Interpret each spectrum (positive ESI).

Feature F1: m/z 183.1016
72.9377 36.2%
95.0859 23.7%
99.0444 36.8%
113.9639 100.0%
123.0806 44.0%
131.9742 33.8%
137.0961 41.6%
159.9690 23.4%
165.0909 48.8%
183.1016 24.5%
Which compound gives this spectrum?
Precursor loses H2O to 165.0909, CH2O2 to 137.0961, C2H4O2 to 123.0806. C10H15O3+; most likely C10H14O3 as [M+H]+. No structure assigned. Estimated probability 0.75. Eluted at 129 s.

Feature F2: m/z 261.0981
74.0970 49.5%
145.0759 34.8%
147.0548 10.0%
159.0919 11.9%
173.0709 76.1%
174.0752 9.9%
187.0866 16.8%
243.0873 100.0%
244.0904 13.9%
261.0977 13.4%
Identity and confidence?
Precursor loses H2O to 243.0873. C12H13N4O3+; most likely C12H12N4O3 as [M+H]+. No structure assigned. Eluted at 129 s.

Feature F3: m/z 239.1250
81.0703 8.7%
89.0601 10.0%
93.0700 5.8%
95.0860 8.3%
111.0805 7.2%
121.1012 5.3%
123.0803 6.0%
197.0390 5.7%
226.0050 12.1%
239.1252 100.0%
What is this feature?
Tentative composition C11H20NaO4+. The call may need more than this one scan. Estimated probability 0.74. Eluted at 130 s.

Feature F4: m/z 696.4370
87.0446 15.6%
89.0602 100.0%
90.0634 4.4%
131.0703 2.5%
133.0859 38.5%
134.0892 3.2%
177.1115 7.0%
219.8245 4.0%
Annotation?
[M+NH4]+ of C30H62O16, probably HO-PEG15-OH, OCCOCCOCCOCCOCCOCCOCCOCCOCCOCCOCCOCCOCCOCCOCCO. Class: Organooxygen compounds. Estimated probability 0.89. Eluted at 131 s.
Possible structures for C30H62O16 [M+NH4]+ (probability): HO-PEG15-OH, OCCOCCOCCOCCOCCOCCOCCOCCOCCOCCOCCOCCOCCOCCOCCO (0.89); other (0.11)

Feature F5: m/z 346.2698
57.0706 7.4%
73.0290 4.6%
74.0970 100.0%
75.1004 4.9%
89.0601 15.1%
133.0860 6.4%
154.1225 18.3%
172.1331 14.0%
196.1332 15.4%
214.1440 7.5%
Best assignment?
Low-mass fragments fit 133.0860 C6H13O3+, 89.0601 C4H9O2+, 74.0970 C4H12N+. Possible markers: 89.0601 (polyethylene glycol unit). Ranked ion formulas (unconfirmed): C17H36N3O4+ (score 0.29, explains 51%). Eluted at 132 s.

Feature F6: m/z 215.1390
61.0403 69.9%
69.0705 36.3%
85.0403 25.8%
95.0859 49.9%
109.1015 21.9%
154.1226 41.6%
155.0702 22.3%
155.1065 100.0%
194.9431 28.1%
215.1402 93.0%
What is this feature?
[M+H]+ of C10H18N2O3; best candidate, uncertain: Dethiobiotin, CC1NC(=O)NC1CCCCCC(=O)O. Estimated probability 0.56. Eluted at 132 s.
Possible structures for C10H18N2O3 [M+H]+ (probability): Dethiobiotin, CC1NC(=O)NC1CCCCCC(=O)O (0.56); other (0.44)

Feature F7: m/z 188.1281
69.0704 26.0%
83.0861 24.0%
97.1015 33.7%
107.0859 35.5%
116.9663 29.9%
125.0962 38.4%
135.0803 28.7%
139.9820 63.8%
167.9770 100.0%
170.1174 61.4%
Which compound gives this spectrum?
Precursor loses H2O to 170.1174. Assigned ions: 170.1174 C9H16NO2+, 125.0962 C8H13O+, 107.0859 C8H11+. Ion formula C9H18NO3+; adduct and structure open. Estimated probability 0.98. Eluted at 133 s.

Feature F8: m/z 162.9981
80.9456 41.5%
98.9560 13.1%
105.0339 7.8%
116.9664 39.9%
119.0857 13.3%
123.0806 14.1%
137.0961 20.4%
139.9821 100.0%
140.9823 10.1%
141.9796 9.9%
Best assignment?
Likely inorganic or metal-containing ion. This scan alone may not settle the call. Estimated probability 0.78. Eluted at 133 s.

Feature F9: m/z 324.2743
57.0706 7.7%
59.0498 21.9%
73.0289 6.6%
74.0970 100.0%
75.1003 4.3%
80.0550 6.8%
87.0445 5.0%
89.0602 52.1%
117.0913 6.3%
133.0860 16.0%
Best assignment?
Fragments: 133.0860 C6H13O3+, 117.0913 C6H13O2+, 89.0602 C4H9O2+, 73.0289 C3H5O2+, 59.0498 C3H7O+, 57.0706 C4H9+. Tentative composition C16H38NO5+. Estimated probability 0.66. Eluted at 133 s.

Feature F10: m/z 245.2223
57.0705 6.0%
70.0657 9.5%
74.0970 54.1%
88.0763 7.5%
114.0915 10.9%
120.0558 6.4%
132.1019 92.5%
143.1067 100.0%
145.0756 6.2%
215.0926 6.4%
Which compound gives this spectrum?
Tentative composition C13H29N2O2+. Another ion of the same compound would help confirm this. Estimated probability 0.90. Eluted at 134 s.

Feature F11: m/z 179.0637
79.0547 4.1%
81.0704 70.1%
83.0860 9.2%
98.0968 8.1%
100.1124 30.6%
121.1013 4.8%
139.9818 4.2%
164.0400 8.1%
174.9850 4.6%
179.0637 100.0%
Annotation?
Tentative composition C9H11N2S+. The call may need more than this one scan. Estimated probability 0.83. Eluted at 135 s.
Possible structures for C9H10N2S [M+H]+ (probability): N,N-dimethyl-1,3-benzothiazol-2-amine, CN(C)c1nc2ccccc2s1 (0.19); other (0.81)

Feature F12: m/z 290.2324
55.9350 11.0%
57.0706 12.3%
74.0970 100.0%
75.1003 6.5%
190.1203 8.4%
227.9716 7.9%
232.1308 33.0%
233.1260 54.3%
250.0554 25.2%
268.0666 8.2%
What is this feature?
Tentative composition C15H32NO4+. This scan alone may not settle the call. Some main peaks are unassigned, so the spectrum may be mixed. Eluted at 135 s.

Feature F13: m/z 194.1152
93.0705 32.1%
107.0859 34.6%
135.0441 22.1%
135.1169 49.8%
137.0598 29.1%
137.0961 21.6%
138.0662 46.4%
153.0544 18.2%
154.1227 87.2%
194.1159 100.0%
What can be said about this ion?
C9H17NNaO2+; most likely C9H17NO2 as [M+Na]+. No structure assigned. Another ion of the same compound would help confirm this. Estimated probability 0.71. Eluted at 136 s.

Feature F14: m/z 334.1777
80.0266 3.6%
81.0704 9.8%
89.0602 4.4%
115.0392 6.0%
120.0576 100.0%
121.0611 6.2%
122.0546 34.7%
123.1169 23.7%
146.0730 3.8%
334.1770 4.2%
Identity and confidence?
C16H29ClNO4+; most likely C16H28ClNO4 as [M+H]+. No structure assigned. This scan alone may not settle the call. Estimated probability 0.71. Eluted at 136 s.
Possible structures for C16H28ClNO4 [M+H]+ (probability): CC1(C)CC(OC(=O)CCCC(=O)O)CC(C)(C)N1CCCl (in silico) (0.10); other (0.90)

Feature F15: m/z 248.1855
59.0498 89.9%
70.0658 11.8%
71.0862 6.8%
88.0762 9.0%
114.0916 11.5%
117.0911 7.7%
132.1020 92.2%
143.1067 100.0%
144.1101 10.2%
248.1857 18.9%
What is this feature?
C12H26NO4+; most likely C12H25NO4 as [M+H]+. No structure assigned. Estimated probability 0.87. Eluted at 137 s.
Possible structures for C12H25NO4 [M+H]+ (probability): CCCCCC(=O)OCCN(CCO)CCO (in silico) (0.17); other (0.83)

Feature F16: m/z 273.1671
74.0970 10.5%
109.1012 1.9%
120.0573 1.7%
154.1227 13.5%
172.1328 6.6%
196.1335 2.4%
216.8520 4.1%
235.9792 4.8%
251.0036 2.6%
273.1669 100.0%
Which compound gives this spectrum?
Ion formula C12H26NaO5+; adduct and structure open. Another ion of the same compound would help confirm this. Eluted at 137 s.

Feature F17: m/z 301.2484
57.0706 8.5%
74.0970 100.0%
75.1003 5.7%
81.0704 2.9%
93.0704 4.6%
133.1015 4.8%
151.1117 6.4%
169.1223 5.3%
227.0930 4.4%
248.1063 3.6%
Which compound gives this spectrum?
Tentative composition C16H33N2O3+. The call may need more than this one scan. Estimated probability 0.75. Eluted at 137 s.
Possible structures for C16H32N2O3 [M+H]+ (probability): Lys-C10:0, CCCCCCCCCC(=O)NC(CCCCN)C(=O)O (0.54); other (0.46)

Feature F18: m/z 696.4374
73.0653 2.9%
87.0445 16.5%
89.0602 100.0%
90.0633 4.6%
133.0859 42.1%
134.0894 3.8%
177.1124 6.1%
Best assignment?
[M+NH4]+ of C30H62O16, probably HO-PEG15-OH, OCCOCCOCCOCCOCCOCCOCCOCCOCCOCCOCCOCCOCCOCCOCCO. Class: Organooxygen compounds. Estimated probability 0.89. Eluted at 137 s.
Possible structures for C30H62O16 [M+NH4]+ (probability): HO-PEG15-OH, OCCOCCOCCOCCOCCOCCOCCOCCOCCOCCOCCOCCOCCOCCOCCO (0.89); other (0.11)

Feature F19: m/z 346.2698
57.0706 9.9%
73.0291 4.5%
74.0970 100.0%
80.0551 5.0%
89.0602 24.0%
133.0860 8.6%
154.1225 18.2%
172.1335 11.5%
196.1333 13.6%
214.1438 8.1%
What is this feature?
Low-mass fragments fit 172.1335 C9H18NO2+, 133.0860 C6H13O3+, 89.0602 C4H9O2+, 74.0970 C4H12N+. Possible markers: 89.0602 (polyethylene glycol unit). Ranked ion formulas (unconfirmed): C17H36N3O4+ (score 0.31, explains 50%). Eluted at 137 s.

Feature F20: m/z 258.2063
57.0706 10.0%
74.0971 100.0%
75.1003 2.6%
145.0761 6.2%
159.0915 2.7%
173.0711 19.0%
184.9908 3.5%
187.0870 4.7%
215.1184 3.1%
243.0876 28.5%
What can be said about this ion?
Tentative composition C14H28NO3+. Estimated probability 0.80. Eluted at 138 s.

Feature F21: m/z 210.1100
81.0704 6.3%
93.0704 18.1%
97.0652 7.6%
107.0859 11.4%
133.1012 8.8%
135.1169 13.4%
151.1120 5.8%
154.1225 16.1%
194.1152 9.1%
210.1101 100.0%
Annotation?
C9H17NNaO3+; most likely C9H17NO3 as [M+Na]+. No structure assigned. Another ion of the same compound would help confirm this. Estimated probability 0.74. Eluted at 138 s.

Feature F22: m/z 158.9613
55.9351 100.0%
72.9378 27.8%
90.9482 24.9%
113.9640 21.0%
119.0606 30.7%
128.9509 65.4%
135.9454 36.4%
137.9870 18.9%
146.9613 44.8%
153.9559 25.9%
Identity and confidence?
Likely inorganic or metal-containing ion. Estimated probability 0.80. Eluted at 139 s.

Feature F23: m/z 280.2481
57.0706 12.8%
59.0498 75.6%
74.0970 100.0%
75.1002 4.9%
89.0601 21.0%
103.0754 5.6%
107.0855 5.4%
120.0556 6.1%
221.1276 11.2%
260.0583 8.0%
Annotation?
Tentative composition C14H34NO4+. Estimated probability 0.51. Eluted at 139 s.

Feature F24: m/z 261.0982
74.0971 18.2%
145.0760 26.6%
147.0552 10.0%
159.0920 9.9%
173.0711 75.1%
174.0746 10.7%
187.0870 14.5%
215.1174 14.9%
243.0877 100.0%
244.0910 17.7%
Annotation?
Precursor loses H2O to 243.0877. Fragments: 243.0877 C12H11N4O2+, 187.0870 C11H11N2O+, 173.0711 C10H9N2O+, 159.0920 C10H11N2+, 147.0552 C8H7N2O+, 145.0760 C9H9N2+. C12H13N4O3+; most likely C12H12N4O3 as [M+H]+. No structure assigned. Estimated probability 0.84. Eluted at 140 s.

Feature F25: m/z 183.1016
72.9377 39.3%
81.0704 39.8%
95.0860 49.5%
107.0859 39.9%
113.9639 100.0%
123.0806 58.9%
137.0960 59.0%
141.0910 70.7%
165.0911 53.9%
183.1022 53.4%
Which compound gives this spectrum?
Precursor loses H2O to 165.0911, C2H2O to 141.0910, CH2O2 to 137.0960, C2H4O2 to 123.0806. C10H15O3+; most likely C10H14O3 as [M+H]+. No structure assigned. Estimated probability 0.80. Eluted at 140 s.

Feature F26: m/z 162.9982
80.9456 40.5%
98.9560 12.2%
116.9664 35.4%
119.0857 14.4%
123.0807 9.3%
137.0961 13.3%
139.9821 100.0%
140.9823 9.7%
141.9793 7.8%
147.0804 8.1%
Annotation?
Likely inorganic or metal-containing ion. This scan alone may not settle the call. Estimated probability 0.78. Eluted at 140 s.

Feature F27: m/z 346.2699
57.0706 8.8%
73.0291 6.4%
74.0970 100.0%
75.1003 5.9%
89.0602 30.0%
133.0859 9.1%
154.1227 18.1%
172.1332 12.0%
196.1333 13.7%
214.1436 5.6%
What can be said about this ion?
Low-mass fragments fit 154.1227 C9H16NO+, 133.0859 C6H13O3+, 89.0602 C4H9O2+, 74.0970 C4H12N+, 73.0291 C3H5O2+. Possible markers: 89.0602 (polyethylene glycol unit). Ranked ion formulas (unconfirmed): C17H36N3O4+ (score 0.50, explains 57%). Eluted at 143 s.

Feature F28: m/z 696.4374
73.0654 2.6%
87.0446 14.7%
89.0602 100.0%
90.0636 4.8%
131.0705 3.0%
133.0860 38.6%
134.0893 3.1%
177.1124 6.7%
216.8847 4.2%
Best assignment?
Assigned ions: 177.1124 C8H17O4+, 133.0860 C6H13O3+, 89.0602 C4H9O2+, 87.0446 C4H7O2+. [M+NH4]+ of C30H62O16, probably HO-PEG15-OH, OCCOCCOCCOCCOCCOCCOCCOCCOCCOCCOCCOCCOCCOCCOCCO. Class: Organooxygen compounds. Estimated probability 0.89. Eluted at 143 s.
Possible structures for C30H62O16 [M+NH4]+ (probability): HO-PEG15-OH, OCCOCCOCCOCCOCCOCCOCCOCCOCCOCCOCCOCCOCCOCCOCCO (0.89); other (0.11)

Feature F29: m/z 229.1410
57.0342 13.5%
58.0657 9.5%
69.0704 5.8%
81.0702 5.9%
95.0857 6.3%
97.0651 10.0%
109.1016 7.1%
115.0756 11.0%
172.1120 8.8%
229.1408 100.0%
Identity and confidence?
Tentative composition C10H22NaO4+. Another ion of the same compound would help confirm this. Estimated probability 0.88. Eluted at 143 s.

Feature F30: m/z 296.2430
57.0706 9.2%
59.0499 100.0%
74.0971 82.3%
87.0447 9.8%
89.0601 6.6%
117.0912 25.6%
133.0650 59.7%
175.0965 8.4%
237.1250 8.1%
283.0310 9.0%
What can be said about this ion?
Assigned ions: 117.0912 C6H13O2+, 89.0601 C4H9O2+, 87.0447 C4H7O2+, 74.0971 C4H12N+, 59.0499 C3H7O+, 57.0706 C4H9+. Tentative composition C14H34NO5+. Estimated probability 0.56. Eluted at 144 s.

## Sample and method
Source given for the study: environmental samples
Instrument: Q Exactive HF
Preparation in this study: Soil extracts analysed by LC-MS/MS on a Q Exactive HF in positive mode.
Sample metadata: setting: forest; material: forest soil; method: positive mode LC-MS/MS, Q Exactive HF
Title: Tuebingen Forest Soil Meta-Metabolome
